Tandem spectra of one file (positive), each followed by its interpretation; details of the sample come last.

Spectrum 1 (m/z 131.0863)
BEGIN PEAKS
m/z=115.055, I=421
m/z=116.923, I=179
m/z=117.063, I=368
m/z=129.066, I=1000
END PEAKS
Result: Best ion formula, uncertain: C10H11+. This scan alone may not settle the call. Much of the strong signal is not assigned to this ion. tR 378 s.

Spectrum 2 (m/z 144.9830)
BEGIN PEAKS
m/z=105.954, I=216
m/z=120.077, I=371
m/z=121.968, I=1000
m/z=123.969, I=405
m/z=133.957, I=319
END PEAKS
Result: Reads as inorganic or metal-containing ion. This scan alone may not settle the call. tR 451 s.

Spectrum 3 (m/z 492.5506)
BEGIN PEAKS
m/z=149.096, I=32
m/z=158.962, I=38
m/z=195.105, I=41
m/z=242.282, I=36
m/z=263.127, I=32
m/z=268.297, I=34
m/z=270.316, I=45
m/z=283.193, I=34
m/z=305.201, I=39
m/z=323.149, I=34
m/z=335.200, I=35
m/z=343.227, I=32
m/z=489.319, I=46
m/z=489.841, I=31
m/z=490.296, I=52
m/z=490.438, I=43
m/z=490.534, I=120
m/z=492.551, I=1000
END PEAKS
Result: Best ion formula, uncertain: C34H70N+. This ion alone may not settle the call. tR 587 s.

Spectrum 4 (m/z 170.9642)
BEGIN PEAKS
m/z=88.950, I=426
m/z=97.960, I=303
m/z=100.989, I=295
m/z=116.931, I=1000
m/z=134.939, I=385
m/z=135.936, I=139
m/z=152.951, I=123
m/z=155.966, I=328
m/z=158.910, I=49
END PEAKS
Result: Reads as inorganic or metal-containing ion. This scan alone may not settle the call. tR 70 s.

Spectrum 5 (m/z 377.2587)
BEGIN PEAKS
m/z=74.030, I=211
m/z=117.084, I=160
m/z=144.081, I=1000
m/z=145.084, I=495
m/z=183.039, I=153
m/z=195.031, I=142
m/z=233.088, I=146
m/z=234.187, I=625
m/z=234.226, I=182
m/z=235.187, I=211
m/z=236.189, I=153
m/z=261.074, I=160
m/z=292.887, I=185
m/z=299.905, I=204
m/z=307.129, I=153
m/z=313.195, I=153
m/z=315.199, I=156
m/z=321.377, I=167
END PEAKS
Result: Best ion formula, uncertain: C25H33N2O+. Much of the strong signal is not assigned to this ion. tR 361 s.

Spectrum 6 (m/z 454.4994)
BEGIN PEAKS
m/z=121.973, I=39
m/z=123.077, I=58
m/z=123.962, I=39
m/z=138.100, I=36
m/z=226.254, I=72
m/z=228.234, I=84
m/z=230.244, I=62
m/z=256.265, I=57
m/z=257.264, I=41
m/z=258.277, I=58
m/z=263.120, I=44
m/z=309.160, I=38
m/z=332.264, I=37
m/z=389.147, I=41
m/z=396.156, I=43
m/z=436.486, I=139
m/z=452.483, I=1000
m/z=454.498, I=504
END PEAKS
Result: Best ion formula, uncertain: C30H64NO+. tR 727 s.

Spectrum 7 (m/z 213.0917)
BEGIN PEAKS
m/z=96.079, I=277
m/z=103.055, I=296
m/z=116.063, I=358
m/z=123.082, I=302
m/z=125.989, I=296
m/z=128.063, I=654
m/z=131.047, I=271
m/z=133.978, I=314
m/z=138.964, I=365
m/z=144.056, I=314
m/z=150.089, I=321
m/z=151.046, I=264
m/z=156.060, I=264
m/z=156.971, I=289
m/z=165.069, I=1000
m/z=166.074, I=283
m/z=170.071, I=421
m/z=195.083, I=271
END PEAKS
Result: Best ion formula, uncertain: C14H13O2+. Much of the strong signal is not assigned to this ion. tR 264 s.

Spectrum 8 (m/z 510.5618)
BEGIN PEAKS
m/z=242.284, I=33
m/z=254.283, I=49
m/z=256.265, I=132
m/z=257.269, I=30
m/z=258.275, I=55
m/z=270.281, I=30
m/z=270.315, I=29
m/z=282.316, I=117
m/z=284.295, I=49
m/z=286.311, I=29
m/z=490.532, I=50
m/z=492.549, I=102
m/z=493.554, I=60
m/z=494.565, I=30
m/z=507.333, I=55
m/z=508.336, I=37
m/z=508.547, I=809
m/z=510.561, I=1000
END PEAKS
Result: The ion is C34H72NO+. tR 591 s.

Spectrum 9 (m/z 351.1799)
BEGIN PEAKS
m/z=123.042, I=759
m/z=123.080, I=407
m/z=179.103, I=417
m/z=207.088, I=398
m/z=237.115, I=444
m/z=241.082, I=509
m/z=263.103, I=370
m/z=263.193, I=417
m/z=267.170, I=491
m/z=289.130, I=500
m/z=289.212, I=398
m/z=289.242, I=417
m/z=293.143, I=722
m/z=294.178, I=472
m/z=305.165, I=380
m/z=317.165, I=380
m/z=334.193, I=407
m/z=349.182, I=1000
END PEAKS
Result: Best ion formula, uncertain: C17H28NaO6+. This spectrum alone may not be enough to confirm it. Much of the strong signal is not assigned to this ion. tR 741 s.

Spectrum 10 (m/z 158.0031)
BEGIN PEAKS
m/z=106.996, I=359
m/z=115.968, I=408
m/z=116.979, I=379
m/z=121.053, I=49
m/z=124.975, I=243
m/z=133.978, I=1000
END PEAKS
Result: Reads as inorganic or metal-containing ion. tR 840 s.

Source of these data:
Organisms in the study include: Acropora, Porites
Instrument: maXis
Study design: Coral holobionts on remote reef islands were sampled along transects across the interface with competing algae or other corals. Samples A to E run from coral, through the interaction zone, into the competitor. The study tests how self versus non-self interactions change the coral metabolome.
This injection: method: maXis qTOF positive mode
Project: Southern Line Islands Coral Interactions metabolome
MassIVE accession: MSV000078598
